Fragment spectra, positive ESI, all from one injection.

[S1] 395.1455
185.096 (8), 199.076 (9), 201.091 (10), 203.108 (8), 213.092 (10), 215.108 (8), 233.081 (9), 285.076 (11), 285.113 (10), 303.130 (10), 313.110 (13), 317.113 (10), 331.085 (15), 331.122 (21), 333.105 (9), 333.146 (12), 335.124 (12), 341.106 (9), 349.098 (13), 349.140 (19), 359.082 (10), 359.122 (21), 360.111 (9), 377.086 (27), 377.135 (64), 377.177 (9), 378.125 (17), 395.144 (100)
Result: Ion formula probably C18H23N2O8+. A better scan would help confirm this. (p = 0.79). It comes off at 2.2 min.
Assigned peaks: 185.096 C13H13O+; 199.076 C13H11O2+; 201.091 C13H13O2+; 203.108 C13H15O2+; 213.092 C14H13O2+; 215.108 C14H15O2+; 233.081 C13H13O4+; 285.076 C16H13O5+; 285.113 C17H17O4+; 335.124 C16H19N2O6+ (loss of C2H4O2); 349.140 C17H21N2O6+ (loss of CH2O2); 377.135 C18H21N2O7+ (loss of H2O); 395.144 C18H23N2O8+ (precursor)

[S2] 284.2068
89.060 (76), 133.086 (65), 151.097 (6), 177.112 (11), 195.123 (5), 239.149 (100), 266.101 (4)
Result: Tentatively 3,6,9,12,15-Pentaoxaheptadecan-1-ol, CCOCCOCCOCCOCCOCCO (C12H26O6, [M+NH4]+). Likely class: Organooxygen compounds. (p = 0.55). It comes off at 2.5 min.
Candidates for C12H26O6 [M+NH4]+, with the chance of each: 3,6,9,12,15-Pentaoxaheptadecan-1-ol, CCOCCOCCOCCOCCOCCO: 0.55; none of these: 0.45
Assigned peaks: 89.060 C4H9O2+; 133.086 C6H13O3+; 151.097 C6H15O4+; 195.123 C8H19O5+ (loss of C4H11NO); 239.149 C10H23O6+ (loss of C2H7N)

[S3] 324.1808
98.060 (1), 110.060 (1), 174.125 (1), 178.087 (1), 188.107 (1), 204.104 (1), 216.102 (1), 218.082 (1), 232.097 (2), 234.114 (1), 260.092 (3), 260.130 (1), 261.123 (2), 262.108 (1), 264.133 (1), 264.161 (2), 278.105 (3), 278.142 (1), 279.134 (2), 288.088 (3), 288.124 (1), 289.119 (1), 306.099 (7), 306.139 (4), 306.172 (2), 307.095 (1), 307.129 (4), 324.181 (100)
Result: Ion formula probably C17H26NO5+. A better scan would help confirm this. It comes off at 2.4 min.

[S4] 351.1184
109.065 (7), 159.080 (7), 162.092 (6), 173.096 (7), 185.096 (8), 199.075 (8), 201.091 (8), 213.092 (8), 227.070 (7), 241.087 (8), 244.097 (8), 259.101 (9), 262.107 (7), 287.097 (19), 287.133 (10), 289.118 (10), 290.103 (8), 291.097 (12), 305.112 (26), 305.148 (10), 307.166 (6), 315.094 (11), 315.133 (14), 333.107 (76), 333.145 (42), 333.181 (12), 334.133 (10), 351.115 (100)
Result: Losses from the precursor: H2O to 333.107, CH2O2 to 305.112, C2H4O2 to 291.097. Small ions: 173.096 C12H13O+, 109.065 C7H9O+. It comes off at 2.4 min.

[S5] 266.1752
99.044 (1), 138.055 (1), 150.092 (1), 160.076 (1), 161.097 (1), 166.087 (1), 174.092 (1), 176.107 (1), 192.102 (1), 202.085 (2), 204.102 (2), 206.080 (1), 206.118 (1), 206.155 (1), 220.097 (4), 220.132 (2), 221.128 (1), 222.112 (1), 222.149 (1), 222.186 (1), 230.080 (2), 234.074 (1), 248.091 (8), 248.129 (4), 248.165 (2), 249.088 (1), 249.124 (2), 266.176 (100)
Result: The ion is C15H24NO3+. It comes off at 2.4 min.

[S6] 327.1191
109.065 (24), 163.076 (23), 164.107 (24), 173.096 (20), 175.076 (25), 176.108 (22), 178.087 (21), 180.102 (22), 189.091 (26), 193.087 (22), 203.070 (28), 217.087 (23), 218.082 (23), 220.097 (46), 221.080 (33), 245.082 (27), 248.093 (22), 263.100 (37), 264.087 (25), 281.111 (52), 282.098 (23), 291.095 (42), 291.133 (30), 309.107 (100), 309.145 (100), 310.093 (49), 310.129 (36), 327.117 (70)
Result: The ion is C14H19N2O7+. (p = 0.95). It comes off at 2.3 min.
Assigned peaks: 109.065 C7H9O+; 163.076 C10H11O2+; 164.107 C10H14NO+; 173.096 C12H13O+; 175.076 C11H11O2+; 176.108 C11H14NO+; 178.087 C10H12NO2+; 180.102 C10H14NO2+; 189.091 C12H13O2+; 193.087 C11H13O3+; 203.070 C12H11O3+; 217.087 C13H13O3+; 218.082 C12H12NO3+; 220.097 C12H14NO3+; 248.093 C13H14NO4+ (loss of CH5NO3); 264.087 C13H14NO5+ (loss of CH5NO2); 282.098 C13H16NO6+ (loss of CH3NO); 310.093 C14H16NO7+ (loss of NH3); 327.117 C14H19N2O7+ (precursor)

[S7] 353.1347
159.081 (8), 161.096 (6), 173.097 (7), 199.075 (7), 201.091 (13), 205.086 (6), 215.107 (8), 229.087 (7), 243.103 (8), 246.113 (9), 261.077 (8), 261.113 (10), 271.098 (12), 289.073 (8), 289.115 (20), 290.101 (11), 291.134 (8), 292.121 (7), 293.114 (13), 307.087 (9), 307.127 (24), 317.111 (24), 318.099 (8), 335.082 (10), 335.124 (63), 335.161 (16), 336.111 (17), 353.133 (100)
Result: Ion formula probably C16H21N2O7+. It comes off at 2.4 min.

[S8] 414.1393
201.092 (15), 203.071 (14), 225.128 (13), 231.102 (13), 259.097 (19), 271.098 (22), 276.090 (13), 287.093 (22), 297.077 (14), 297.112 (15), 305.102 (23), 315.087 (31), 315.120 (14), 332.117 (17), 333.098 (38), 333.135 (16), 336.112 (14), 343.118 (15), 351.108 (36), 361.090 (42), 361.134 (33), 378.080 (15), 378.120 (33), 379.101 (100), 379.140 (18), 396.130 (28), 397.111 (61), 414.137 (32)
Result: The ion is C18H24NO10+. It comes off at 2.4 min.

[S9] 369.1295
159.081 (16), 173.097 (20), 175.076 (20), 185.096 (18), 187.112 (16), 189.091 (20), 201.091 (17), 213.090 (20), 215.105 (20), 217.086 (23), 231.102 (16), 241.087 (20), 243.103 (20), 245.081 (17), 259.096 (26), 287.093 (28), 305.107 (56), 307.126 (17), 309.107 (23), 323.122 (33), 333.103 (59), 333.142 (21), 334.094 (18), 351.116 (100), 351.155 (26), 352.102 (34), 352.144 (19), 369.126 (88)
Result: No annotation. It comes off at 2.5 min.

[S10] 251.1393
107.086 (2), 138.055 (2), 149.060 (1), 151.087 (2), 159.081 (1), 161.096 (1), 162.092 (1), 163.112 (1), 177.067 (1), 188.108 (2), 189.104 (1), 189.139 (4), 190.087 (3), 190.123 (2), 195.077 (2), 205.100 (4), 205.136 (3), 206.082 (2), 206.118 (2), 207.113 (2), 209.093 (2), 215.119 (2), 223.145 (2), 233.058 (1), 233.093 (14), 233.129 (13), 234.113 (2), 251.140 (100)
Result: The ion is C13H19N2O3+. (p = 0.99). It comes off at 2.3 min.
Assigned peaks: 107.086 C8H11+; 138.055 C7H8NO2+; 149.060 C9H9O2+; 151.087 C8H11N2O+; 159.081 C11H11O+ (loss of C2H8N2O2); 161.096 C11H13O+ (loss of C2H6N2O2); 162.092 C10H12NO+ (loss of C3H7NO2); 163.112 C11H15O+ (loss of C2H4N2O2); 177.067 C9H9N2O2+ (loss of C4H10O); 188.108 C12H14NO+ (loss of CH5NO2); 189.139 C12H17N2+ (loss of CH2O3); 190.087 C11H12NO2+ (loss of C2H7NO); 190.123 C12H16NO+ (loss of CH3NO2); 195.077 C9H11N2O3+ (loss of C4H8); 206.082 C11H12NO3+ (loss of C2H7N); 206.118 C12H16NO2+ (loss of CH3NO); 207.113 C11H15N2O2+ (loss of C2H4O); 209.093 C10H13N2O3+ (loss of C3H6); 223.145 C12H19N2O2+ (loss of CO); 233.129 C13H17N2O2+ (loss of H2O); 234.113 C13H16NO3+ (loss of NH3); 251.140 C13H19N2O3+ (precursor)

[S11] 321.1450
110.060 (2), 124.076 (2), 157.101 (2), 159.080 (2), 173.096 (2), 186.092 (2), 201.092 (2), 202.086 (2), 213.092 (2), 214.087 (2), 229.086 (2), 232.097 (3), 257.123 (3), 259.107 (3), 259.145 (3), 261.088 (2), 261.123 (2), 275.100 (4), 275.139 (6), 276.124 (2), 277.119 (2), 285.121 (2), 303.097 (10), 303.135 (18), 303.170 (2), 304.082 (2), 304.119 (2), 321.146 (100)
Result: The ion is C16H21N2O5+. A better scan would help confirm this. (p = 0.95). It comes off at 2.3 min.
Assigned peaks: 110.060 C6H8NO+; 124.076 C7H10NO+; 157.101 C12H13+; 159.080 C11H11O+; 173.096 C12H13O+; 186.092 C12H12NO+; 201.092 C13H13O2+; 202.086 C12H12NO2+; 213.092 C14H13O2+; 214.087 C13H12NO2+; 229.086 C14H13O3+ (loss of C2H8N2O2); 232.097 C13H14NO3+ (loss of C3H7NO2); 259.107 C14H15N2O3+ (loss of C2H6O2); 259.145 C15H19N2O2+ (loss of CH2O3); 261.088 C13H13N2O4+ (loss of C3H8O); 261.123 C14H17N2O3+ (loss of C2H4O2); 275.139 C15H19N2O3+ (loss of CH2O2); 276.124 C15H18NO4+ (loss of CH3NO); 277.119 C14H17N2O4+ (loss of C2H4O); 303.135 C16H19N2O4+ (loss of H2O); 304.119 C16H18NO5+ (loss of NH3); 321.146 C16H21N2O5+ (precursor)

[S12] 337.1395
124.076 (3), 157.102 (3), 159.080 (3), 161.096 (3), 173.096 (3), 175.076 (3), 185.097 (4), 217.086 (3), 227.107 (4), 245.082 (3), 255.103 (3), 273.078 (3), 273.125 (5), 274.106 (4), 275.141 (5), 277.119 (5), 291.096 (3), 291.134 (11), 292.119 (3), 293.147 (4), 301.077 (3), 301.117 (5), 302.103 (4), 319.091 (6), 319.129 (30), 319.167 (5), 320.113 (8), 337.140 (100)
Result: Ion formula probably C16H21N2O6+. (p = 0.85). It comes off at 2.5 min.
Assigned peaks: 124.076 C7H10NO+; 157.102 C12H13+; 159.080 C11H11O+; 161.096 C11H13O+; 173.096 C12H13O+; 175.076 C11H11O2+; 185.097 C13H13O+; 217.086 C13H13O3+; 227.107 C15H15O2+; 277.119 C14H17N2O4+ (loss of C2H4O2); 291.134 C15H19N2O4+ (loss of CH2O2); 292.119 C15H18NO5+ (loss of CH3NO); 302.103 C16H16NO5+ (loss of H2O + NH3); 319.129 C16H19N2O5+ (loss of H2O); 320.113 C16H18NO6+ (loss of NH3); 337.140 C16H21N2O6+ (precursor)

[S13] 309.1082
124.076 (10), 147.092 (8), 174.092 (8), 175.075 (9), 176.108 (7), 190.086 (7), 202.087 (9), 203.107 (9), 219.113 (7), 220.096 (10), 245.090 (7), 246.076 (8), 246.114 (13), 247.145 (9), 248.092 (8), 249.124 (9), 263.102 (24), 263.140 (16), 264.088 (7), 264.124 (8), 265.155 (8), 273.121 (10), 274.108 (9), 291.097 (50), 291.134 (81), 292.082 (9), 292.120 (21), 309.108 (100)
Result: C14H17N2O6+; most likely C14H16N2O6 as [M+H]+. No structure assigned. It comes off at 2.3 min.

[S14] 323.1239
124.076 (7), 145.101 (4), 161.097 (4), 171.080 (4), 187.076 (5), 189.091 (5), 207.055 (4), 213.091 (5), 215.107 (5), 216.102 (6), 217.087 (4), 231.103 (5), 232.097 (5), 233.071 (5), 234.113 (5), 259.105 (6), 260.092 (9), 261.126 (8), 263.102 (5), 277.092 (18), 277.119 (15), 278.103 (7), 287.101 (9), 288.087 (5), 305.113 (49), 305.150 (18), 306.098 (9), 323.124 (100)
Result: C15H19N2O6+; most likely C15H18N2O6 as [M+H]+. No structure assigned. (p = 0.84). It comes off at 2.5 min.
Assigned peaks: 124.076 C7H10NO+; 145.101 C11H13+; 161.097 C11H13O+; 171.080 C12H11O+; 187.076 C12H11O2+; 189.091 C12H13O2+; 207.055 C13H7N2O+; 213.091 C14H13O2+; 215.107 C14H15O2+; 216.102 C13H14NO2+; 217.087 C13H13O3+; 232.097 C13H14NO3+ (loss of C2H5NO3); 233.071 C15H9N2O+ (loss of H10O5); 234.113 C13H16NO3+ (loss of C2H3NO3); 259.105 C11H17NO6+•; 260.092 C14H14NO4+ (loss of CH5NO2); 277.119 C14H17N2O4+ (loss of CH2O2); 278.103 C14H16NO5+ (loss of CH3NO); 288.087 C15H14NO5+ (loss of H2O + NH3); 305.113 C15H17N2O5+ (loss of H2O); 306.098 C15H16NO6+ (loss of NH3); 323.124 C15H19N2O6+ (precursor)

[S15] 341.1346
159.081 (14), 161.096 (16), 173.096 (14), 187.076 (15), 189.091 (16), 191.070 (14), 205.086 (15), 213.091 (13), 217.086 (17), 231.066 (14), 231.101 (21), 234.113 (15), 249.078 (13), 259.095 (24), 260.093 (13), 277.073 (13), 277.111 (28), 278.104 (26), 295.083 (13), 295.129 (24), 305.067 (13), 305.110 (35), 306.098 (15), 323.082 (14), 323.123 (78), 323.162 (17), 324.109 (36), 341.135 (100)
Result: Ion formula probably C15H21N2O7+. (p = 0.82). It comes off at 2.5 min.
Assigned peaks: 159.081 C11H11O+; 161.096 C11H13O+; 173.096 C12H13O+; 187.076 C12H11O2+; 189.091 C12H13O2+; 191.070 C11H11O3+; 205.086 C12H13O3+; 213.091 C14H13O2+; 217.086 C13H13O3+; 231.066 C13H11O4+; 231.101 C14H15O3+; 234.113 C13H16NO3+; 278.104 C14H16NO5+ (loss of CH5NO2); 295.129 C14H19N2O5+ (loss of CH2O2); 306.098 C15H16NO6+ (loss of H2O + NH3); 323.123 C15H19N2O6+ (loss of H2O); 324.109 C15H18NO7+ (loss of NH3); 341.135 C15H21N2O7+ (precursor)

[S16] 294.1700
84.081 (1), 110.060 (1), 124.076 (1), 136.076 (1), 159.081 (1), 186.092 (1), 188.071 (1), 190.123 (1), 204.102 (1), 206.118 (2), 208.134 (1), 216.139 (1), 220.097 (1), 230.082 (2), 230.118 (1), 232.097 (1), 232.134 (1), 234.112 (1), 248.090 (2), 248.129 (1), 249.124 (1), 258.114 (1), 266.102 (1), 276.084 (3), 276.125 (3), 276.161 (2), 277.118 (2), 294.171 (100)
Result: Ion formula probably C16H24NO4+. (p = 0.60). It comes off at 2.5 min.
Assigned peaks: 84.081 C5H10N+; 110.060 C6H8NO+; 124.076 C7H10NO+; 136.076 C8H10NO+; 159.081 C11H11O+; 190.123 C12H16NO+; 204.102 C12H14NO2+ (loss of C4H10O2); 206.118 C12H16NO2+ (loss of C4H8O2); 208.134 C12H18NO2+ (loss of C4H6O2); 216.139 C14H18NO+ (loss of C2H6O3); 220.097 C12H14NO3+ (loss of C4H10O); 230.118 C14H16NO2+ (loss of C2H8O2); 232.097 C13H14NO3+ (loss of C3H10O); 232.134 C14H18NO2+ (loss of C2H6O2); 248.129 C14H18NO3+ (loss of C2H6O); 276.161 C16H22NO3+ (loss of H2O); 294.171 C16H24NO4+ (precursor)

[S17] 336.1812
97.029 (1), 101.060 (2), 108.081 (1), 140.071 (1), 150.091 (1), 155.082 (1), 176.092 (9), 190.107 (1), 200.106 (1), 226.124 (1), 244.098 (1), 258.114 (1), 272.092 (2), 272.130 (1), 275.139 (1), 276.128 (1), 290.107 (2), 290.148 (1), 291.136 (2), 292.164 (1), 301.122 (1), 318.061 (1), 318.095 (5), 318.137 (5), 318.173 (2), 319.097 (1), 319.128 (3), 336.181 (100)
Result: Ion formula probably C18H26NO5+. A better scan would help confirm this. It comes off at 2.2 min.

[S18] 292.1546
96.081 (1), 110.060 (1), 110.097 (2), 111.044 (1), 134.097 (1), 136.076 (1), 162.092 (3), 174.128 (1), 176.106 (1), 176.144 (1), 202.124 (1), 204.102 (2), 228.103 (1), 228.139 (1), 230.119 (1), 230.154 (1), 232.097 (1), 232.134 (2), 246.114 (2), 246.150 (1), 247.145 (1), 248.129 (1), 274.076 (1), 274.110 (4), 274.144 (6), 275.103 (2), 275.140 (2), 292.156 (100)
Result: C16H22NO4+; most likely C16H21NO4 as [M+H]+. No structure assigned. (p = 0.89). It comes off at 2.3 min.
Assigned peaks: 96.081 C6H10N+; 110.060 C6H8NO+; 110.097 C7H12N+; 111.044 C6H7O2+; 134.097 C9H12N+; 136.076 C8H10NO+; 162.092 C10H12NO+; 174.128 C12H16N+; 176.106 C11H14NO+; 176.144 C12H18N+; 204.102 C12H14NO2+ (loss of C4H8O2); 228.103 C14H14NO2+ (loss of C2H8O2); 228.139 C15H18NO+ (loss of CH2O2 + H2O); 230.154 C15H20NO+ (loss of CH2O3); 232.097 C13H14NO3+ (loss of C3H8O); 232.134 C14H18NO2+ (loss of C2H4O2); 246.150 C15H20NO2+ (loss of CH2O2); 248.129 C14H18NO3+ (loss of C2H4O); 274.144 C16H20NO3+ (loss of H2O); 292.156 C16H22NO4+ (precursor)

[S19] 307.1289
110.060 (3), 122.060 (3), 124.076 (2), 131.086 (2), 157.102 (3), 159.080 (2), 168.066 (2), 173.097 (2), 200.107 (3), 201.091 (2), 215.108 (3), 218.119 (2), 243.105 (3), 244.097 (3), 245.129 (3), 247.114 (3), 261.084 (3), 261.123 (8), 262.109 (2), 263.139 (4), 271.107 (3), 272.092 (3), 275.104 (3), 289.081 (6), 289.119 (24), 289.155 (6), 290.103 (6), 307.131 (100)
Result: Losses from the precursor: NH3 to 290.103, H2O to 289.119, CO2 to 263.139, CH2O2 to 261.123. Small ions: 168.066 C8H10NO3+, 159.080 C11H11O+, 131.086 C10H11+, 124.076 C7H10NO+, 122.060 C7H8NO+, 110.060 C6H8NO+. It comes off at 2.5 min.

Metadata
Source given for the study: environmental samples
Instrument: Q Exactive
Material: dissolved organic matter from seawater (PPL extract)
Extract: solid phase extraction (PPL), methanol
Method: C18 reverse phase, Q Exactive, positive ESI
Data set: Lab ETNP 2017 and 2018
Tags: DOM, marine metabolomes
Repository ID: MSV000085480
